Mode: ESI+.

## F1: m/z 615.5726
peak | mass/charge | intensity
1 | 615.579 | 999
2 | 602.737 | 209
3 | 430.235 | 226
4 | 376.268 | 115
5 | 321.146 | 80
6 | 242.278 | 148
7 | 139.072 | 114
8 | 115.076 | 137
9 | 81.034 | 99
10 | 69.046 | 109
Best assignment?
Low-mass fragments fit 69.046 C3H5N2+. No formula scored well. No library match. Eluted at 304 s.

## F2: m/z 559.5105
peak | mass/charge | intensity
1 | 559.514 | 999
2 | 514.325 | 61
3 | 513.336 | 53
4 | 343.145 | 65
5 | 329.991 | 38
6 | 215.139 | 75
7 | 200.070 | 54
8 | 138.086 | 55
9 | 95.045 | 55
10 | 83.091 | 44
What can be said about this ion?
Ion formula probably C34H68N2NaO2+. Another ion of the same compound would help confirm this. Eluted at 304 s.

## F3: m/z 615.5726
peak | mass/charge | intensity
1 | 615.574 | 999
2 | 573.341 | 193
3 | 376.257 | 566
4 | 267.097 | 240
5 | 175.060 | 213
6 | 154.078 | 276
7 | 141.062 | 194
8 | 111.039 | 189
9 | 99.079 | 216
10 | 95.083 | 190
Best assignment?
No formula scored well. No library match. Eluted at 305 s.

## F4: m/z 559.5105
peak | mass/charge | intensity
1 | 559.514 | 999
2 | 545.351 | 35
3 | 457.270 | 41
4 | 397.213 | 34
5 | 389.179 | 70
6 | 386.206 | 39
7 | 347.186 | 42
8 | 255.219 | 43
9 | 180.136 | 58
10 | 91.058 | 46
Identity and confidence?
Ion formula probably C34H68N2NaO2+. Another ion of the same compound would help confirm this. Eluted at 305 s.

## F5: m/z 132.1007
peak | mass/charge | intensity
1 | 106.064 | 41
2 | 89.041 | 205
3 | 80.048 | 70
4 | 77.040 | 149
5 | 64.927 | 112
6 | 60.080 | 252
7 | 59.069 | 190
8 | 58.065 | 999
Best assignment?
The ion is C6H14NO2+. A better scan would help confirm this. Estimated probability 0.97. Eluted at 306 s.
Ranked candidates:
  Alanine betaine, CC(C(=O)[O-])[N+](C)(C)C as [M+H]+ 0.30
  (2-methoxy-2-oxoethyl)-trimethylazanium, COC(=O)C[N+](C)(C)C as [M]+ 0.06
  Beta-alanine betaine, C[N+](C)(C)CCC(=O)[O-] as [M+H]+ 0.04
  (3-hydroxy-2-oxopropyl)-trimethylazanium, C[N+](C)(C)CC(=O)CO as [M]+ 0.03
  not listed 0.57
Peak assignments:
  58.065: C3H8N+
  60.080: C3H10N+
  80.048: C5H6N+

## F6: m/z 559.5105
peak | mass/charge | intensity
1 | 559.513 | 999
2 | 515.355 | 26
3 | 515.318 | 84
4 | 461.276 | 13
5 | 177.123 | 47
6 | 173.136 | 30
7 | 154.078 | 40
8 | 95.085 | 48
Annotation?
Ion formula probably C34H68N2NaO2+. Another ion of the same compound would help confirm this. Eluted at 306 s.

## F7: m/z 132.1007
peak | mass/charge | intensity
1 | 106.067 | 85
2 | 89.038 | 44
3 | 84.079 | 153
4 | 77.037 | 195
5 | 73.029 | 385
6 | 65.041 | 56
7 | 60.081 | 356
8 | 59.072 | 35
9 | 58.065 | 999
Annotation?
[M+H]+ of C6H13NO2; probably Beta-alanine betaine, C[N+](C)(C)CCC(=O)[O-] or a near isomer. Class: Organonitrogen compounds. Estimated probability 0.74. Eluted at 307 s.
Ranked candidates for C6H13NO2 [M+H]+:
  Beta-alanine betaine, C[N+](C)(C)CCC(=O)[O-] 0.74
  not listed 0.26
Peak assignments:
  58.065: C3H8N+ dimethyliminium
  60.081: C3H10N+ protonated trimethylamine
  73.029: C3H5O2+
  84.079: C5H10N+

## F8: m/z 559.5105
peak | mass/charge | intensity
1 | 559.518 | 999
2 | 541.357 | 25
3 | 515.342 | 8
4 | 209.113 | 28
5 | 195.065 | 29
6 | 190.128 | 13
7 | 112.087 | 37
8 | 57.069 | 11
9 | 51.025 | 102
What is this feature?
The ion is C34H68N2NaO2+. Another ion of the same compound would help confirm this. Eluted at 308 s.

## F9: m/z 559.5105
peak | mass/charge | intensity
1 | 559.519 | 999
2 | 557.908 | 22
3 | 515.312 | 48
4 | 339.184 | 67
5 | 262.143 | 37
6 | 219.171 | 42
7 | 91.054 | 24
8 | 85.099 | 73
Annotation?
Ion formula probably C34H68N2NaO2+. Another ion of the same compound would help confirm this. Eluted at 310 s.

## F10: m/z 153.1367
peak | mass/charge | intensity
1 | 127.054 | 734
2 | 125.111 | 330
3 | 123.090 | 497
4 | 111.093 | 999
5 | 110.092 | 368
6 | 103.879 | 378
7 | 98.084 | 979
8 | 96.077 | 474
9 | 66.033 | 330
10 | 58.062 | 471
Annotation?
Ion formula probably C9H17N2+. A better scan would help confirm this. Some main peaks are unassigned, so the spectrum may be mixed. Eluted at 311 s.

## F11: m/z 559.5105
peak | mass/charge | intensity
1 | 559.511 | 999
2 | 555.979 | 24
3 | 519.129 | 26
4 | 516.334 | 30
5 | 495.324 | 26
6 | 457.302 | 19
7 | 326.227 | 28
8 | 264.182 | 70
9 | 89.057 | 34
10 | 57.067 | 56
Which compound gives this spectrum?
Ion formula probably C34H68N2NaO2+. Another ion of the same compound would help confirm this. Eluted at 311 s.

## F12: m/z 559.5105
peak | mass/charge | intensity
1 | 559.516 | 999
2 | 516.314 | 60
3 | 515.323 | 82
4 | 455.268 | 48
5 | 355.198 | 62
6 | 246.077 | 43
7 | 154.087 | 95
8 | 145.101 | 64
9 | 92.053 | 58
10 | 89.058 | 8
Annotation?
Ion formula probably C34H68N2NaO2+. Another ion of the same compound would help confirm this. Eluted at 312 s.

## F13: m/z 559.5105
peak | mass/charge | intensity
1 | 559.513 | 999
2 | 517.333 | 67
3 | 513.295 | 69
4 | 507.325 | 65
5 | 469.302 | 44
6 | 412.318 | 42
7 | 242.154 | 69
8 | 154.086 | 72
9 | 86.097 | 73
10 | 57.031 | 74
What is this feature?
The ion is C34H68N2NaO2+. Another ion of the same compound would help confirm this. Eluted at 314 s.

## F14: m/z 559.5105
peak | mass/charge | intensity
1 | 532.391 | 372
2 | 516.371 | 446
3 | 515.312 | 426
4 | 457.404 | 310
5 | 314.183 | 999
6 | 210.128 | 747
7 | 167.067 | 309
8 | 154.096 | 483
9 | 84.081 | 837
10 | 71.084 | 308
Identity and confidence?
Ion formula probably C34H68N2NaO2+. Another ion of the same compound would help confirm this. Eluted at 316 s.

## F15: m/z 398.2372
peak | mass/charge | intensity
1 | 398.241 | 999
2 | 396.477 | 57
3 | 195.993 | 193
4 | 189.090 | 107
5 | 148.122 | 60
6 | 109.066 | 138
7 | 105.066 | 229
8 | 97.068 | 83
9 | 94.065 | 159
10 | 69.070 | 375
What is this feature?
Low-mass fragments fit 94.065 C6H8N+, 69.070 C5H9+. No formula scored well. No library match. Eluted at 316 s.

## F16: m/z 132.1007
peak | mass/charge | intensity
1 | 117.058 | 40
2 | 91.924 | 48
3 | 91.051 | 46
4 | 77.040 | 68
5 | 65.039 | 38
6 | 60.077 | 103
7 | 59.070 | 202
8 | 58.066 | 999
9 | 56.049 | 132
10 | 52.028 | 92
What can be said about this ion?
The ion is C6H14NO2+. A better scan would help confirm this. Estimated probability 0.98. Eluted at 316 s.
Ranked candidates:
  Alanine betaine, CC(C(=O)[O-])[N+](C)(C)C as [M+H]+ 0.30
  (2-methoxy-2-oxoethyl)-trimethylazanium, COC(=O)C[N+](C)(C)C as [M]+ 0.06
  Beta-alanine betaine, C[N+](C)(C)CCC(=O)[O-] as [M+H]+ 0.04
  (3-hydroxy-2-oxopropyl)-trimethylazanium, C[N+](C)(C)CC(=O)CO as [M]+ 0.03
  not listed 0.57
Peak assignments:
  56.049: C3H6N+
  58.066: C3H8N+

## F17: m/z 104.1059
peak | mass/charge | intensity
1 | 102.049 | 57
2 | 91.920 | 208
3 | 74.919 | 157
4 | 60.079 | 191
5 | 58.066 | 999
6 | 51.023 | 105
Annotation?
Ion formula probably C5H14NO+. Possibly formed in the source. Estimated probability 0.82. Eluted at 317 s.
Peak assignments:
  58.066: C3H8N+

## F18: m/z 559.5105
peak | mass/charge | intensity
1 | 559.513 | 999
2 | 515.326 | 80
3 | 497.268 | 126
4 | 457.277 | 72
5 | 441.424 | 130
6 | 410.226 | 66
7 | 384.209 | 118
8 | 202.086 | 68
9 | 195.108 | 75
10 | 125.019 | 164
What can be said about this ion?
Ion formula probably C34H68N2NaO2+. Another ion of the same compound would help confirm this. Eluted at 323 s.

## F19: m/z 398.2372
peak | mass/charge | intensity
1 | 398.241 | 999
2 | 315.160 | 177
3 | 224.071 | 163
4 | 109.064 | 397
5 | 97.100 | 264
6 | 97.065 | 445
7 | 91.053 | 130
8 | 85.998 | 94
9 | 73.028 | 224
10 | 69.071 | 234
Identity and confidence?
Low-mass fragments fit 97.100 C7H13+, 73.028 C3H5O2+, 69.071 C5H9+. No formula scored well. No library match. Eluted at 325 s.

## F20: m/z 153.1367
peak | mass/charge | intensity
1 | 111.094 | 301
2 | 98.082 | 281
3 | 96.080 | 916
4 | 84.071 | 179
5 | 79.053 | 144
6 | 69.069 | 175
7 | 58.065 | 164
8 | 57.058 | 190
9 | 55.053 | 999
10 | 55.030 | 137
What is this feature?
Ion formula probably C9H17N2+. A better scan would help confirm this. Estimated probability 0.71. Eluted at 327 s.
Peak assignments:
  55.030: C2H3N2+
  55.053: C4H7+
  58.065: C3H8N+
  69.069: C5H9+
  79.053: C6H7+
  96.080: C6H10N+

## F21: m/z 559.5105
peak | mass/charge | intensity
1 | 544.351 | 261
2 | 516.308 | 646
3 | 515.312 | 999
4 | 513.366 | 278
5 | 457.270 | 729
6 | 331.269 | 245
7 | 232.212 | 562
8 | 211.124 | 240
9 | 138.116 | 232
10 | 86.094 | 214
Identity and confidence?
Ion formula probably C34H68N2NaO2+. Another ion of the same compound would help confirm this. Eluted at 329 s.

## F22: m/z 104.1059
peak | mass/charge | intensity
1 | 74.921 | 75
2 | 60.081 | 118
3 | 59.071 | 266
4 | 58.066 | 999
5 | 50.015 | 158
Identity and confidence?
Ion formula probably C5H14NO+. Estimated probability 0.82. Eluted at 329 s.
Peak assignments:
  58.066: C3H8N+
  60.081: C3H10N+

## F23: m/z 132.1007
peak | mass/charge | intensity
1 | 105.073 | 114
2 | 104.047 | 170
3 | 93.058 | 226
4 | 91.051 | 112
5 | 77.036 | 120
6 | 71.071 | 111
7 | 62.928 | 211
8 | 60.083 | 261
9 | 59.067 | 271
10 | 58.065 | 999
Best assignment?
The ion is C6H14NO2+. A better scan would help confirm this. Eluted at 331 s.

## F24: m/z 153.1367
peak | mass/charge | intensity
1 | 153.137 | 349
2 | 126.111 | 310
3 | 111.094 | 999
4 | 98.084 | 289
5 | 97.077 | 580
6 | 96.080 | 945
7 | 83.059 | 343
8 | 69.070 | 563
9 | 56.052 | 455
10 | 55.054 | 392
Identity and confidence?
The ion is C9H17N2+. A better scan would help confirm this. Estimated probability 0.92. Eluted at 332 s.
Peak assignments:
  55.054: C4H7+
  69.070: C5H9+
  83.059: C4H7N2+
  96.080: C6H10N+
  97.077: C5H9N2+
  153.137: precursor

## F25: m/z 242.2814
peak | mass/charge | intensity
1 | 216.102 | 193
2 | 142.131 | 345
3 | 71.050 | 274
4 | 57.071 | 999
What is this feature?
Ion formula probably C16H36N+. Estimated probability 0.54. Eluted at 332 s.
Peak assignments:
  57.071: C4H9+

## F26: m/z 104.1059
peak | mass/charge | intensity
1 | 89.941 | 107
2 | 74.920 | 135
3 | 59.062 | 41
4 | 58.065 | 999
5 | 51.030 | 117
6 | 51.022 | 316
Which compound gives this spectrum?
Ion formula probably C5H14NO+. Estimated probability 0.82. Eluted at 333 s.
Peak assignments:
  58.065: C3H8N+

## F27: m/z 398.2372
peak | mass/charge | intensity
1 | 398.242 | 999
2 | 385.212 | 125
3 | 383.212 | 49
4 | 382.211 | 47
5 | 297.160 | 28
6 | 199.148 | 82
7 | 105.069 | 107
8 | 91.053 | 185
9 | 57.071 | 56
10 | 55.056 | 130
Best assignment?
Low-mass fragments fit 57.071 C4H9+, 55.056 C4H7+. No formula scored well. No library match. Eluted at 337 s.

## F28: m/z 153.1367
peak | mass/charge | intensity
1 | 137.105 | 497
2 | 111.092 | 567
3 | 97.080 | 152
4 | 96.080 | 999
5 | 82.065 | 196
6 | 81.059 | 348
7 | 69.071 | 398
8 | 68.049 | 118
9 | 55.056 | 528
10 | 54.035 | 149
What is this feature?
Ion formula probably C9H17N2+. A better scan would help confirm this. Estimated probability 0.68. Eluted at 338 s.
Peak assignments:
  54.035: C3H4N+
  68.049: C4H6N+
  69.071: C5H9+
  82.065: C5H8N+
  96.080: C6H10N+
  111.092: C6H11N2+

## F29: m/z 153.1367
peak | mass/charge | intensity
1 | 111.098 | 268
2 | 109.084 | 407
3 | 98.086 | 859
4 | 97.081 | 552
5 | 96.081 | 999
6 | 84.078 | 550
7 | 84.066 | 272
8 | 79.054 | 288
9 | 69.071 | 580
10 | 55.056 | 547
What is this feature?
Ion formula probably C9H17N2+. A better scan would help confirm this. Some main peaks are unassigned, so the spectrum may be mixed. Eluted at 341 s.

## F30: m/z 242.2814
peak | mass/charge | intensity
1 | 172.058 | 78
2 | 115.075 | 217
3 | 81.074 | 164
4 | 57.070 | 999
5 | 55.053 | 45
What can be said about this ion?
Ion formula probably C16H36N+. Estimated probability 0.66. Eluted at 341 s.
Peak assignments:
  55.053: C4H7+
  57.070: C4H9+

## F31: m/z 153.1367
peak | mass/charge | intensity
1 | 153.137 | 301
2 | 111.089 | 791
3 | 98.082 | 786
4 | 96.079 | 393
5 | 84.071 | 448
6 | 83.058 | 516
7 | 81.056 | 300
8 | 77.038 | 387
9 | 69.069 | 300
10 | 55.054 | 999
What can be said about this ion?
The ion is C9H17N2+. Class: Azepanes. A better scan would help confirm this. Estimated probability 0.94. Eluted at 344 s.
Peak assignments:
  55.054: C4H7+
  69.069: C5H9+
  77.038: C6H5+
  96.079: C6H10N+

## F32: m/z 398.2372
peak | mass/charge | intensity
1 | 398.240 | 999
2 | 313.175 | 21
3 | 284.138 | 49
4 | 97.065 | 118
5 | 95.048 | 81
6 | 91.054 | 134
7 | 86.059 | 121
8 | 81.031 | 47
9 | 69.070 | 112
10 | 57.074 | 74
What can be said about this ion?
Low-mass fragments fit 86.059 C4H8NO+, 69.070 C5H9+. No formula scored well. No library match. Eluted at 344 s.

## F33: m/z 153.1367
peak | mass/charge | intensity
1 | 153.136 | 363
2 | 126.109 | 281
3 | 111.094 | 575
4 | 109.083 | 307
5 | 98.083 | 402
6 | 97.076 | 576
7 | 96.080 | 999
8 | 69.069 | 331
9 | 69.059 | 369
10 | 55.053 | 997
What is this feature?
Ion formula probably C9H17N2+. A better scan would help confirm this. Estimated probability 0.78. Eluted at 345 s.
Peak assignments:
  55.053: C4H7+
  69.069: C5H9+
  96.080: C6H10N+
  97.076: C5H9N2+

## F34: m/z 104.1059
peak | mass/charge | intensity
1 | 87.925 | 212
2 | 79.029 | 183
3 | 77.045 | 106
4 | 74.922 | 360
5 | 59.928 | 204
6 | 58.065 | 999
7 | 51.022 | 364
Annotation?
The ion is C5H14NO+. A better scan would help confirm this. Eluted at 346 s.

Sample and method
Source given for the study: Marine sponges, algae and tunicates
Preparation in this study: Ethanol extracts partitioned with n-BuOH, analysed by UPLC-QTOF-MS/MS (Agilent 6545); pure compounds run as authentic standards.
Study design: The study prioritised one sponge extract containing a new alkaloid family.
Sample metadata: method: UPLC-QTOF MS/MS, Agilent 6545; material: marine sponge n-BuOH extract; extract: n-BuOH partition of EtOH extract
Title: Marine Specimens Lab
